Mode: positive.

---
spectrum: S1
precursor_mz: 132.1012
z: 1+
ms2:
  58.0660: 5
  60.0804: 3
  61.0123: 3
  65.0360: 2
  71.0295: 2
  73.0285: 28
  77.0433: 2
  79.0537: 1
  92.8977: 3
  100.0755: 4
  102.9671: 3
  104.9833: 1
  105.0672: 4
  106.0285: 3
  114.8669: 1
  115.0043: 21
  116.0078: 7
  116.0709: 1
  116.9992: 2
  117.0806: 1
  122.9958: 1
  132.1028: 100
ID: Likely formula C6H13NO2 ([M+H]+, ion C6H14NO2+). RT = 1.3 min

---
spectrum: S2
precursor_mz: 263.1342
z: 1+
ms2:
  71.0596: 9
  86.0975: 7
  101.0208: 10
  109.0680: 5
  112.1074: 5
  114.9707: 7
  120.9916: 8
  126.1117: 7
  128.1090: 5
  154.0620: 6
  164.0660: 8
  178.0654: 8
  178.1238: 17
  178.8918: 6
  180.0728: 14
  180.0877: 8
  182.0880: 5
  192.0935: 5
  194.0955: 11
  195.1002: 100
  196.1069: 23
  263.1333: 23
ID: Small ions: 71.0596 C3H7N2+. No formula scored well. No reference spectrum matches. RT = 1.4 min

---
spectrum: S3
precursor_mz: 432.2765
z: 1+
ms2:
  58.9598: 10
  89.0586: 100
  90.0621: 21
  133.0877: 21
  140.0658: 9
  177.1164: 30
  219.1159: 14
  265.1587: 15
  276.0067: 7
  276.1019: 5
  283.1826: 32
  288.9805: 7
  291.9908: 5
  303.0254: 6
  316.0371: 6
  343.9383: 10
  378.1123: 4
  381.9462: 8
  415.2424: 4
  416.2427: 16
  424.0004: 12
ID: Composition C18H42NO10+; not identified further. Likely class: Organooxygen compounds. A better scan would help confirm this. RT = 1.1 min.
Peak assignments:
m/z 89.0586 C4H9O2+
m/z 219.1159 C17H15+

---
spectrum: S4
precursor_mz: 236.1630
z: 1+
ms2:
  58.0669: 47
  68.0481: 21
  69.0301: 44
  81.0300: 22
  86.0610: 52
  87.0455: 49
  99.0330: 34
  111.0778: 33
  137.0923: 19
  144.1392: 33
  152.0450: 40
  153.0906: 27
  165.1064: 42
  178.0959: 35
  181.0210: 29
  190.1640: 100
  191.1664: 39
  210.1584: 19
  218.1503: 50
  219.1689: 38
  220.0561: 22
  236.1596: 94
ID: Small ions: 144.1392 C8H18NO+, 86.0610 C4H8NO+. No formula scored well. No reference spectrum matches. RT = 1.3 min

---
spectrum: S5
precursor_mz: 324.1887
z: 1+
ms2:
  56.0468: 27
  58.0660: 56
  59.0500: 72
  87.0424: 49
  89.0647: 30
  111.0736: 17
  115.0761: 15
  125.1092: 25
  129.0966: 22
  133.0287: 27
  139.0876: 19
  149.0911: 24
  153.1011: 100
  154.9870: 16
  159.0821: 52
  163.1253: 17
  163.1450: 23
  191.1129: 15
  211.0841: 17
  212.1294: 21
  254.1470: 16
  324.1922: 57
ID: Small ions: 139.0876 C7H11N2O+, 87.0424 C4H7O2+, 59.0500 C3H7O+, 58.0660 C3H8N+. No formula scored well. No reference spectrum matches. RT = 1.6 min

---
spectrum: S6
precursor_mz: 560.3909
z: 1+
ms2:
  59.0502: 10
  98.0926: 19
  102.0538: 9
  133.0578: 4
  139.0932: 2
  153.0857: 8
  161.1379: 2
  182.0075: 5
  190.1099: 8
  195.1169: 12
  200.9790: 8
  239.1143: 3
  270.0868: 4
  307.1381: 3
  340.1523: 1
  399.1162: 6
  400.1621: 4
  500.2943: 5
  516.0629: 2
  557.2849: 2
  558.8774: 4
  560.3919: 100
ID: Composition C33H54NO6+; not identified further. A better scan would help confirm this. RT = 1.5 min

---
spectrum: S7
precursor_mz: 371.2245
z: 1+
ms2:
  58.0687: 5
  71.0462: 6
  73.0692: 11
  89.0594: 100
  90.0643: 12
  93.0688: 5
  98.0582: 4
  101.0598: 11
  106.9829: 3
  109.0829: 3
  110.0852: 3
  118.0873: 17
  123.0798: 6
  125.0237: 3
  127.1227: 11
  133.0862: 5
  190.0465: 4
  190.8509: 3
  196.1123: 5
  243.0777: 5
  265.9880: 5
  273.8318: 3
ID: [M+H]+ of C16H34O9, probably Octaethylene glycol, OCCOCCOCCOCCOCCOCCOCCOCCO. Likely class: Organooxygen compounds. A better scan would help confirm this. RT = 1.0 min.
Peak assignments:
m/z 89.0594 C4H9O2+
m/z 93.0688 C7H9+
m/z 101.0598 C5H9O2+
m/z 123.0798 C8H11O+
m/z 133.0862 C6H13O3+
Candidates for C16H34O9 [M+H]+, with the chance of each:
0.83 Octaethylene glycol, OCCOCCOCCOCCOCCOCCOCCOCCO
0.17 not listed

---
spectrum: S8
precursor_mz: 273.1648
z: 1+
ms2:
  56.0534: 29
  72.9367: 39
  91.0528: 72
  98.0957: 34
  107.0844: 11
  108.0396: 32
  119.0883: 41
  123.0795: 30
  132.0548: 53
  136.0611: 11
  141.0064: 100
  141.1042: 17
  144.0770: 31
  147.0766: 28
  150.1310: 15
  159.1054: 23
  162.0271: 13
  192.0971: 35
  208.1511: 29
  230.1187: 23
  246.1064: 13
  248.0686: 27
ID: Small ions: 98.0957 C6H12N+. No formula scored well. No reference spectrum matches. RT = 1.2 min

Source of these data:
Species: Antarctic bacteria
Instrument: Agilent QTOF
Study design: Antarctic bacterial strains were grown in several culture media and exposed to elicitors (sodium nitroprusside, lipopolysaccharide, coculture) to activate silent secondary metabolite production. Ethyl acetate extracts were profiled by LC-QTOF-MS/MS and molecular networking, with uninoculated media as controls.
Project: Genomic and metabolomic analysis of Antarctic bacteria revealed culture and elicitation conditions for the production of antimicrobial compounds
Keywords: Metabolome, Antarctic, Bacteria
Repository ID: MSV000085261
